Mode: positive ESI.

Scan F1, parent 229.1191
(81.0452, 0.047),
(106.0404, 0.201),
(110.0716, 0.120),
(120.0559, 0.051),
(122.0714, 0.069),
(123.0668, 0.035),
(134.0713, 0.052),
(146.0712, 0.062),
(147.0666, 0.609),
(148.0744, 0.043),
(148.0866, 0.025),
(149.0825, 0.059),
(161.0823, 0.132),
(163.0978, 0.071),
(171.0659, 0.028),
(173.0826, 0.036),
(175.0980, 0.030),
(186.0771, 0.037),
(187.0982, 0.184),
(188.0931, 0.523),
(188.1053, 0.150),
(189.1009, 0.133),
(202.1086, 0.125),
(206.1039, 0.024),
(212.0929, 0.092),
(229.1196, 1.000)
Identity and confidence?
Tentative composition C11H13N6+. tR 1051 s.
Fragment ions: m/z 81.0452 C4H5N2+ | m/z 106.0404 C5H4N3+ | m/z 110.0716 C5H8N3+ | m/z 120.0559 C6H6N3+ | m/z 122.0714 C6H8N3+ | m/z 123.0668 C5H7N4+ | m/z 134.0713 C7H8N3+ (loss of C4H5N3) | m/z 146.0712 C8H8N3+ (loss of C3H5N3) | m/z 147.0666 C7H7N4+ (loss of C4H6N2) | m/z 148.0866 C8H10N3+ (loss of C3H3N3) | m/z 149.0825 C7H9N4+ (loss of C4H4N2) | m/z 161.0823 C8H9N4+ (loss of C3H4N2) | m/z 163.0978 C8H11N4+ (loss of C3H2N2) | m/z 173.0826 C9H9N4+ (loss of C2H4N2) | m/z 175.0980 C9H11N4+ (loss of C2H2N2) | m/z 186.0771 C9H8N5+ (loss of C2H5N) | m/z 187.0982 C10H11N4+ (loss of CH2N2) | m/z 188.0931 C9H10N5+ (loss of C2H3N) | m/z 188.1053 C10H12N4+• | m/z 189.1009 C9H11N5+• | m/z 202.1086 C10H12N5+ (loss of HCN) | m/z 212.0929 C11H10N5+ (loss of NH3) | m/z 229.1196 precursor

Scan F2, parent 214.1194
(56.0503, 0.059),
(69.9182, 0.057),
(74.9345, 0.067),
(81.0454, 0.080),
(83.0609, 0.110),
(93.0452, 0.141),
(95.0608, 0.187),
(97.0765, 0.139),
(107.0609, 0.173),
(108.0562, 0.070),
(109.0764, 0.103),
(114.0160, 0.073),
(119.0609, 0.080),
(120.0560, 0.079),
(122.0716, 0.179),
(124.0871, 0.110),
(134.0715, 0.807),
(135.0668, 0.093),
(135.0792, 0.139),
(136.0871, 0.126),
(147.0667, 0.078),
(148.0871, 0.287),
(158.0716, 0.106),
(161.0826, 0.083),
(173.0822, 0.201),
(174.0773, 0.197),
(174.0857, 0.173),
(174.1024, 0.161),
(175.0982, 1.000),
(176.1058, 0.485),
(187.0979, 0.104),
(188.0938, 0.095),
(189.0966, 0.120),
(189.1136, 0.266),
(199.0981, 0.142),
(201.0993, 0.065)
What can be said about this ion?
Fragments with one fitting formula: 148.0871 C8H10N3+, 136.0871 C7H10N3+, 135.0668 C6H7N4+, 124.0871 C6H10N3+, 122.0716 C6H8N3+, 109.0764 C6H9N2+, 108.0562 C5H6N3+, 107.0609 C6H7N2+, 97.0765 C5H9N2+, 95.0608 C5H7N2+, 93.0452 C5H5N2+, 83.0609 C4H7N2+, 81.0454 C4H5N2+. tR 1052 s.

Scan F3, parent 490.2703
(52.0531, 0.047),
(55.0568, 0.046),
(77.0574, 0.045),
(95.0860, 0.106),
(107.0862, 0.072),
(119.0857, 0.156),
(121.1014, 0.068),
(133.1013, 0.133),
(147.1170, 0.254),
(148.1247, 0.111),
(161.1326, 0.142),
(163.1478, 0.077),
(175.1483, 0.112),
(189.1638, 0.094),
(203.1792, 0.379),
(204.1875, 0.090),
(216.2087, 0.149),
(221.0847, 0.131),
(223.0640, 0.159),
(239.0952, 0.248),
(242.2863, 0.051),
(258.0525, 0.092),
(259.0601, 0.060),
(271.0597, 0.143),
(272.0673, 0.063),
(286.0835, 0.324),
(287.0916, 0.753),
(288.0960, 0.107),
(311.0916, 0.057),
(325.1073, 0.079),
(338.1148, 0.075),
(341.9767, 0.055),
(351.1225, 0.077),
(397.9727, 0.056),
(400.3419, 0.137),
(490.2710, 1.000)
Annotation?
Fragments with one fitting formula: 161.1326 C12H17+, 147.1170 C11H15+, 133.1013 C10H13+, 121.1014 C9H13+, 119.0857 C9H11+, 107.0862 C8H11+, 95.0860 C7H11+. tR 1052 s.

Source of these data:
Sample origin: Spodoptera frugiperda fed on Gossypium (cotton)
Acquired on: Q Exactive
Preparation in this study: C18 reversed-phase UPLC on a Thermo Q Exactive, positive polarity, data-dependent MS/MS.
Sample metadata: method: C18 reversed phase UPLC, positive mode, Q Exactive; material: larval midgut content
Title: Massive Cotton pos gutcontent faeces
MassIVE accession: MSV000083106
